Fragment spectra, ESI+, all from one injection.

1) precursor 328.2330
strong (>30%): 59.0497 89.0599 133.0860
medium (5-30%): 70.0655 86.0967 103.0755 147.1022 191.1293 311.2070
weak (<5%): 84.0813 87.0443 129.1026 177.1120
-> Tentatively COCCOCCOCCOCCOCCOCCOC (C14H30O7, [M+NH4]+). Likely class: Organooxygen compounds. RT 2.7 min.
Peak formulas, by exact mass: 311.2070 C14H31O7+; 147.1022 C7H15O3+; 133.0860 C6H13O3+; 103.0755 C5H11O2+; 89.0599 C4H9O2+; 87.0443 C4H7O2+; 59.0497 C3H7O+
Ranked candidates for C14H30O7 [M+NH4]+: COCCOCCOCCOCCOCCOCCOC 59%; something else 41%

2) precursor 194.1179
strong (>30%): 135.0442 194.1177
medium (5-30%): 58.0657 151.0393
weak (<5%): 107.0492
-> Tentatively (4-carboxyphenyl)methyl-trimethylazanium, C[N+](C)(C)Cc1ccc(C(=O)O)cc1 (C11H16NO2, [M]+). RT 2.7 min.
Peak formulas, by exact mass: 194.1177 C11H16NO2+ precursor; 135.0442 C8H7O2+; 107.0492 C7H7O+; 58.0657 C3H8N+
Ranked candidates for C11H16NO2 [M]+: (4-carboxyphenyl)methyl-trimethylazanium, C[N+](C)(C)Cc1ccc(C(=O)O)cc1 56%; (3-carboxyphenyl)methyl-trimethylazanium, C[N+](C)(C)Cc1cccc(C(=O)O)c1 6%; something else 38%

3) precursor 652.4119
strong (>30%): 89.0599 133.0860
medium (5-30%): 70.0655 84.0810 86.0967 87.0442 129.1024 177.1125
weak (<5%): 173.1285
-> [M+NH4]+ of C28H58O15, probably HO-PEG14-OH, OCCOCCOCCOCCOCCOCCOCCOCCOCCOCCOCCOCCOCCOCCO. RT 3.1 min.
Peak formulas, by exact mass: 177.1125 C8H17O4+; 133.0860 C6H13O3+; 89.0599 C4H9O2+; 87.0442 C4H7O2+
Ranked candidates for C28H58O15 [M+NH4]+: HO-PEG14-OH, OCCOCCOCCOCCOCCOCCOCCOCCOCCOCCOCCOCCOCCOCCO 83%; something else 17%

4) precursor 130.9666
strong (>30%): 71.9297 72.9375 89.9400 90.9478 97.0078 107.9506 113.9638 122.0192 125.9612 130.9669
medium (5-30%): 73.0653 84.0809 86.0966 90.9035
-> Reads as iron adduct ion (FeC2H5NO2+). RT 2.7 min.

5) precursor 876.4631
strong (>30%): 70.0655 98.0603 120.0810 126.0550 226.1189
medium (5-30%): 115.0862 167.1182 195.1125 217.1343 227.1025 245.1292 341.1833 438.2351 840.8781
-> Best ion formula, uncertain: C44H62N9O10+. RT 3.0 min.
Peak formulas, by exact mass: 245.1292 C14H17N2O2+; 227.1025 C10H15N2O4+; 226.1189 C10H16N3O3+; 217.1343 C13H17N2O+; 195.1125 C10H15N2O2+; 167.1182 C9H15N2O+; 126.0550 C6H8NO2+; 120.0810 C8H10N+; 115.0862 C5H11N2O+; 98.0603 C5H8NO+; 70.0655 C4H8N+

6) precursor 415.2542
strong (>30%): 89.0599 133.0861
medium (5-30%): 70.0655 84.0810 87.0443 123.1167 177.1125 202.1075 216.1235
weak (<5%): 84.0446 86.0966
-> [M+H]+ of C18H38O10, probably Nonaethylene glycol, OCCOCCOCCOCCOCCOCCOCCOCCOCCO. RT 2.6 min.
Peak formulas, by exact mass: 177.1125 C8H17O4+; 133.0861 C6H13O3+; 123.1167 C9H15+; 89.0599 C4H9O2+; 87.0443 C4H7O2+
Ranked candidates for C18H38O10 [M+H]+: Nonaethylene glycol, OCCOCCOCCOCCOCCOCCOCCOCCOCCO 74%; something else 26%

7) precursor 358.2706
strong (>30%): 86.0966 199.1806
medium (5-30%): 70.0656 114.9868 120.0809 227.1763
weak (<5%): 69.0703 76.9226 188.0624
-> Likely formula C18H35N3O4 ([M+H]+, ion C18H36N3O4+). RT 3.1 min.
Peak formulas, by exact mass: 227.1763 C12H23N2O2+; 199.1806 C11H23N2O+; 120.0809 C8H10N+; 86.0966 C5H12N+; 70.0656 C4H8N+
Ranked candidates for C18H35N3O4 [M+H]+: Leu-leu-leu, CC(C)CC(N)C(=O)NC(CC(C)C)C(=O)NC(CC(C)C)C(=O)O 15%; Ile-Ile-Ile, CCC(C)C(N)C(=O)NC(C(=O)NC(C(=O)O)C(C)CC)C(C)CC 4%; something else 81%

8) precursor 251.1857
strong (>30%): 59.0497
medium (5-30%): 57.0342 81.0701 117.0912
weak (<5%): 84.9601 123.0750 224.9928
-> Tentatively Tetrapropylene glycol, CC(O)COC(C)COC(C)COC(C)CO (C12H26O5, [M+H]+). RT 2.9 min.
Peak formulas, by exact mass: 117.0912 C6H13O2+; 81.0701 C6H9+; 59.0497 C3H7O+; 57.0342 C3H5O+
Ranked candidates for C12H26O5 [M+H]+: Tetrapropylene glycol, CC(O)COC(C)COC(C)COC(C)CO 52%; CC(O)COCC(C)OC(C)COCC(C)O 7%; 1-[2-[2-(2-hydroxypropoxy)propoxy]propoxy]propan-2-ol, CC(O)COCC(C)OCC(C)OCC(C)O 6%; 3-[3-[3-(3-hydroxypropoxy)propoxy]propoxy]propan-1-ol, OCCCOCCCOCCCOCCCO 4%; something else 31%

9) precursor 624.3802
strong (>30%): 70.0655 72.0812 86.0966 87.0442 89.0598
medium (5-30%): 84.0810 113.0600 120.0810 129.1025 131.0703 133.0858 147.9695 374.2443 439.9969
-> By mass alone: 131.0703 C6H11O3+, 129.1025 C6H13N2O+, 120.0810 C8H10N+, 113.0600 C6H9O2+, 89.0598 C4H9O2+, 87.0442 C4H7O2+, 86.0966 C5H12N+, 84.0810 C5H10N+, 72.0812 C4H10N+, 70.0655 C4H8N+. Often a marker: 120.0810 (phenylalanine immonium), 89.0598 (polyethylene glycol unit), 86.0966 (leucine or isoleucine immonium); isomers are possible. RT 3.0 min.

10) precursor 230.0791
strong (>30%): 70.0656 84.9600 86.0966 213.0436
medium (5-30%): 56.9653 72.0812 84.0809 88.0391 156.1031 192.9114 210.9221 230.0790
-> Ion formula C11H13NNaO3+; adduct and structure open. This ion alone may not settle the call. RT 2.7 min.

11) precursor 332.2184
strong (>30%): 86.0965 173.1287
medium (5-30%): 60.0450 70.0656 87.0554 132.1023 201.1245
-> Tentatively Ser-Ile-Leu, CCC(C)C(NC(=O)C(N)CO)C(=O)NC(CC(C)C)C(=O)O or a related isomer (C15H29N3O5, [M+H]+). RT 2.7 min.
Peak formulas, by exact mass: 201.1245 C9H17N2O3+; 173.1287 C8H17N2O2+; 132.1023 C6H14NO2+; 87.0554 C3H7N2O+; 86.0965 C5H12N+; 70.0656 C4H8N+; 60.0450 C2H6NO+
Ranked candidates for C15H29N3O5 [M+H]+: Ser-Ile-Ile, CCC(C)C(NC(=O)C(NC(=O)C(N)CO)C(C)CC)C(=O)O 16%; Ser-Ile-Leu, CCC(C)C(NC(=O)C(N)CO)C(=O)NC(CC(C)C)C(=O)O 10%; Ser-Leu-Leu, CC(C)CC(NC(=O)C(CC(C)C)NC(=O)C(N)CO)C(=O)O 4%; Ser-Leu-Ile, CCC(C)C(NC(=O)C(CC(C)C)NC(=O)C(N)CO)C(=O)O 4%; something else 66%

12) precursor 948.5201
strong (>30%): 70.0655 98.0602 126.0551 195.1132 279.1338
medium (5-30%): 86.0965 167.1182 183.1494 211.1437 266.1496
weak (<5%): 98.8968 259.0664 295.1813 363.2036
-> By mass alone: 167.1182 C9H15N2O+, 126.0551 C6H8NO2+, 98.0602 C5H8NO+, 86.0965 C5H12N+, 70.0655 C4H8N+. Often a marker: 86.0965 (leucine or isoleucine immonium), 70.0655 (proline immonium); isomers are possible. RT 2.9 min.

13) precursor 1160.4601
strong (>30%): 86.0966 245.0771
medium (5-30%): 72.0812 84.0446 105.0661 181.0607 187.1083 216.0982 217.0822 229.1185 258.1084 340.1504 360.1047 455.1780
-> By mass alone: 105.0661 C3H9N2O2+, 86.0966 C5H12N+, 84.0446 C4H6NO+, 72.0812 C4H10N+. Often a marker: 86.0966 (leucine or isoleucine immonium); isomers are possible. RT 2.7 min.

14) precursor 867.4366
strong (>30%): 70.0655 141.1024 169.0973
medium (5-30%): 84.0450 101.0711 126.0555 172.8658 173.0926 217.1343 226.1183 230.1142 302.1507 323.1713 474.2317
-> Likely formula C41H58N10O11 ([M+H]+, ion C41H59N10O11+). RT 2.8 min.
Peak formulas, by exact mass: 302.1507 C16H20N3O3+; 226.1183 C10H16N3O3+; 217.1343 C13H17N2O+; 173.0926 C7H13N2O3+; 169.0973 C8H13N2O2+; 141.1024 C7H13N2O+; 126.0555 C6H8NO2+; 101.0711 C4H9N2O+; 84.0450 C4H6NO+; 70.0655 C4H8N+

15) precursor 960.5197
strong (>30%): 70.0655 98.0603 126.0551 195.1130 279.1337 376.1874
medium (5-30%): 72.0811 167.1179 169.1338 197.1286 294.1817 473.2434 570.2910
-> Best ion formula, uncertain: C49H70N9O11+. RT 2.8 min.
Peak formulas, by exact mass: 294.1817 C15H24N3O3+; 279.1337 C14H19N2O4+; 197.1286 C10H17N2O2+; 195.1130 C10H15N2O2+; 169.1338 C9H17N2O+; 167.1179 C9H15N2O+; 126.0551 C6H8NO2+; 98.0603 C5H8NO+; 72.0811 C4H10N+; 70.0655 C4H8N+

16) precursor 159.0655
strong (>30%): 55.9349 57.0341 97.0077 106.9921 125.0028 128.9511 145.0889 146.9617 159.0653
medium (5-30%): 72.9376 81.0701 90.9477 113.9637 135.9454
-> Best ion formula, uncertain: C7H11O4+. This scan alone may not settle the call. Much of the strong signal is not assigned to this ion. RT 2.7 min.

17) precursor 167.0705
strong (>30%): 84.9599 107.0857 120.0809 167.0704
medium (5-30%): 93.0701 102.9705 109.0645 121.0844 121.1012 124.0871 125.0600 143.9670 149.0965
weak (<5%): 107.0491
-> Mass differences fit C2H2O to 125.0600. By mass alone: 125.0600 C7H9O2+, 107.0857 C8H11+, 93.0701 C7H9+. RT 2.7 min.

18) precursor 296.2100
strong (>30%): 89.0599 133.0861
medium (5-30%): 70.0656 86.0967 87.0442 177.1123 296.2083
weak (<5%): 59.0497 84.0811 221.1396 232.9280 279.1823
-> Likely formula C13H29NO6 ([M+H]+, ion C13H30NO6+). RT 2.7 min.
Peak formulas, by exact mass: 296.2083 C13H30NO6+ precursor; 177.1123 C8H17O4+; 133.0861 C6H13O3+; 89.0599 C4H9O2+; 87.0442 C4H7O2+; 86.0967 C5H12N+; 70.0656 C4H8N+; 59.0497 C3H7O+

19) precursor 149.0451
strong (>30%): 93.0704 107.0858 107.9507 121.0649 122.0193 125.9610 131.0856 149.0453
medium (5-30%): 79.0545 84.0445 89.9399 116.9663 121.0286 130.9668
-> By mass alone: 84.0445 C4H6NO+, 79.0545 C6H7+. Often a marker: 84.0445 (glutamate or glutamine fragment); isomers are possible. RT 2.9 min.

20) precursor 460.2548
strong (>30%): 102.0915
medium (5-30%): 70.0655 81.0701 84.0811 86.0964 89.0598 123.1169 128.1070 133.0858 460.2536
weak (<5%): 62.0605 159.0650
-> Tentative formulas, best first: C22H38NO9+ 0.81. Under C22H38NO9+: fragments: 159.0650 C7H11O4+, 133.0858 C6H13O3+, 123.1169 C9H15+, 89.0598 C4H9O2+, 81.0701 C6H9+. RT 3.1 min.

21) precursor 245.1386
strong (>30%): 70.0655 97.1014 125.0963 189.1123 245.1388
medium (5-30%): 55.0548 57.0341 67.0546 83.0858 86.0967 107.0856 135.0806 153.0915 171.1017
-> Mass differences fit C6H10O5 to 83.0858. By mass alone: 171.1017 C9H15O3+, 153.0915 C9H13O2+, 125.0963 C8H13O+, 107.0856 C8H11+, 97.1014 C7H13+, 86.0967 C5H12N+, 83.0858 C6H11+, 70.0655 C4H8N+, 67.0546 C5H7+, 57.0341 C3H5O+, 55.0548 C4H7+. Often a marker: 70.0655 (proline immonium); isomers are possible. RT 3.0 min.

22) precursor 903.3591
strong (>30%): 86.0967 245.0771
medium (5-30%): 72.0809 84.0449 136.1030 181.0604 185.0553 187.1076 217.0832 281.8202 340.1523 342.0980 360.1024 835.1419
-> By mass alone: 86.0967 C5H12N+, 84.0449 C4H6NO+, 72.0809 C4H10N+. Often a marker: 86.0967 (leucine or isoleucine immonium); isomers are possible. RT 2.6 min.

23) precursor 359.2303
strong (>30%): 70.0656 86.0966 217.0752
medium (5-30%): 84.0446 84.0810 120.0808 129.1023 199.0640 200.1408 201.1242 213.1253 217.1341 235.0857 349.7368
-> Likely formula C16H30N4O5 ([M+H]+, ion C16H31N4O5+). This scan alone may not settle the call. RT 2.8 min.
Peak formulas, by exact mass: 217.1341 C13H17N2O+; 201.1242 C9H17N2O3+; 129.1023 C6H13N2O+; 120.0808 C8H10N+; 86.0966 C5H12N+; 84.0810 C5H10N+; 84.0446 C4H6NO+; 70.0656 C4H8N+

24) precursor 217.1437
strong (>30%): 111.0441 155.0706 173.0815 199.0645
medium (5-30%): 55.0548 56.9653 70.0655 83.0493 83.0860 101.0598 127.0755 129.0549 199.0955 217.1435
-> By mass alone: 129.0549 C6H9O3+, 127.0755 C7H11O2+, 101.0598 C5H9O2+, 83.0860 C6H11+, 83.0493 C5H7O+, 70.0655 C4H8N+, 55.0548 C4H7+. RT 2.8 min.

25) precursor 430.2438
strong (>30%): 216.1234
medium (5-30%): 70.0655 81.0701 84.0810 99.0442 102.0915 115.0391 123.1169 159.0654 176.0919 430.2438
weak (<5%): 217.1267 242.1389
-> [M+H]+ of C21H35NO8, probably COC(=O)CCC(=O)OCCN1C(C)(C)CC(OC(=O)CCC(=O)OC)CC1(C)C. RT 3.1 min.
Peak formulas, by exact mass: 430.2438 C21H36NO8+ precursor; 242.1389 C12H20NO4+; 216.1234 C10H18NO4+; 176.0919 C7H14NO4+; 159.0654 C7H11O4+; 123.1169 C9H15+; 115.0391 C5H7O3+; 102.0915 C5H12NO+; 99.0442 C5H7O2+; 84.0810 C5H10N+ tetrahydropyridinium (piperidine type); 81.0701 C6H9+; 70.0655 C4H8N+
Ranked candidates for C21H35NO8 [M+H]+: COC(=O)CCC(=O)OCCN1C(C)(C)CC(OC(=O)CCC(=O)OC)CC1(C)C 78%; something else 22%

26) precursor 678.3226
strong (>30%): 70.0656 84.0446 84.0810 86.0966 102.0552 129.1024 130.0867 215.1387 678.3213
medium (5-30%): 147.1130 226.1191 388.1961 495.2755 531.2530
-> Likely formula C32H45N7O8 ([M+Na]+, ion C32H45N7NaO8+). This scan alone may not settle the call. RT 2.8 min.
Peak formulas, by exact mass: 678.3213 C32H45N7NaO8+ precursor; 531.2530 C23H36N6NaO7+; 226.1191 C10H16N3O3+; 215.1387 C10H19N2O3+; 147.1130 C6H15N2O2+; 130.0867 C6H12NO2+; 129.1024 C6H13N2O+; 102.0552 C4H8NO2+; 86.0966 C5H12N+; 84.0810 C5H10N+; 84.0446 C4H6NO+; 70.0656 C4H8N+

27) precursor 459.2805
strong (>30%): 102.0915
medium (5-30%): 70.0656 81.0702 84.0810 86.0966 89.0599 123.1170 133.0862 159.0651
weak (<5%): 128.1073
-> By mass alone: 133.0862 C6H13O3+, 123.1170 C9H15+, 102.0915 C5H12NO+, 89.0599 C4H9O2+, 86.0966 C5H12N+, 84.0810 C5H10N+, 81.0702 C6H9+, 70.0656 C4H8N+. Often a marker: 133.0862 (polyethylene glycol unit), 89.0599 (polyethylene glycol unit); isomers are possible. RT 3.0 min.

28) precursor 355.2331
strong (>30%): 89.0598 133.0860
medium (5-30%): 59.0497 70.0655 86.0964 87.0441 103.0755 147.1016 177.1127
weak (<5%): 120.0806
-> Tentatively COCCOCCOCCOCCOCCOCCOCCCO or a related isomer (C16H34O8, [M+H]+). RT 2.8 min.
Peak formulas, by exact mass: 177.1127 C8H17O4+; 147.1016 C7H15O3+; 133.0860 C6H13O3+; 103.0755 C5H11O2+; 89.0598 C4H9O2+; 87.0441 C4H7O2+; 59.0497 C3H7O+
Ranked candidates for C16H34O8 [M+H]+: COCCOCCOCCOCCOCCOCCOCCOC 23%; COCCOCCOCCOCCOCCOCCOCCCO 5%; something else 72%

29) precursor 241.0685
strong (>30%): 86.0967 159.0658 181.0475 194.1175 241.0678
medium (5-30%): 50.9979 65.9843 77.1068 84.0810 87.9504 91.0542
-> Mass differences fit C2H4O2 to 181.0475. By mass alone: 91.0542 C7H7+. RT 3.0 min.

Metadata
Source: Homo sapiens
Instrument: Q Exactive
Preparation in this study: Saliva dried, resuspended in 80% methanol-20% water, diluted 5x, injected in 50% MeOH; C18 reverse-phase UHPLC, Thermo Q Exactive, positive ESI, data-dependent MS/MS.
Extract: 80% methanol
Material: saliva
Time: waking
Study: SEED - Saliva Dataset
Accession: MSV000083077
